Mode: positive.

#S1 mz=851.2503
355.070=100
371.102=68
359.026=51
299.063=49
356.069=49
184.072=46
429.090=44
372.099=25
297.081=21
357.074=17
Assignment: Likely siloxane background ion. (p = 0.95). Elutes at 687 s.

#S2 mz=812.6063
184.075=100
151.096=34 (C6H15O4+)
810.594=24
152.081=23
207.998=23
264.268=20 (C18H34N+)
151.123=19
150.108=19
612.621=14
631.614=12
Assignment: Probably PC 38:3, C46H86NO8P, as [M+H]+. This scan alone may not settle the call. (p = 0.73). Elutes at 785 s.

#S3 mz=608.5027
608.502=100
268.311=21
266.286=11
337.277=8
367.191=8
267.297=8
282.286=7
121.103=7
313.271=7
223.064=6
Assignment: Ion formula C38H67NNaO3+; adduct and structure open. This ion alone may not settle the call. Elutes at 682 s.

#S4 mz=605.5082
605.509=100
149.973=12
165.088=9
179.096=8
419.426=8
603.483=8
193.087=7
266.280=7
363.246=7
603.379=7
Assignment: Best ion formula, uncertain: C36H70NaO5+. This ion alone may not settle the call. Elutes at 747 s.

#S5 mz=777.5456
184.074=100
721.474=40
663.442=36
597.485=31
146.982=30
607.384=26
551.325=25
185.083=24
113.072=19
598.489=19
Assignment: Mass differences fit C6H12O6 to 597.485. Low-mass fragments fit 113.072 C5H9N2O+. Elutes at 782 s.

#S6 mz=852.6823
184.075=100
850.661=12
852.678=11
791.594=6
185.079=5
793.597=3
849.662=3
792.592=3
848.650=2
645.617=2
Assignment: Tentatively the lipid PC O-42:5 (C50H92NO7P, [M+H]+). The selected precursor is its M+2 isotope peak. (p = 0.62). Elutes at 544 s.

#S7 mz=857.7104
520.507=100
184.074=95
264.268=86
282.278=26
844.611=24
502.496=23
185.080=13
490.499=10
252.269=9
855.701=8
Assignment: Tentatively the lipid PC O-42:2 (C50H98NO7P, [M+H]+). The selected precursor is its M+1 isotope peak. (p = 0.56). Elutes at 636 s.

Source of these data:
Organism or sample type: Homo sapiens
Mass spectrometer: maXis
Material: sputum
Extract: ethyl acetate and methanol
Method: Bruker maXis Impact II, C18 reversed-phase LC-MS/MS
Clinical group: cystic fibrosis
Project: Longitudinal CF Sputum Samples
Accession: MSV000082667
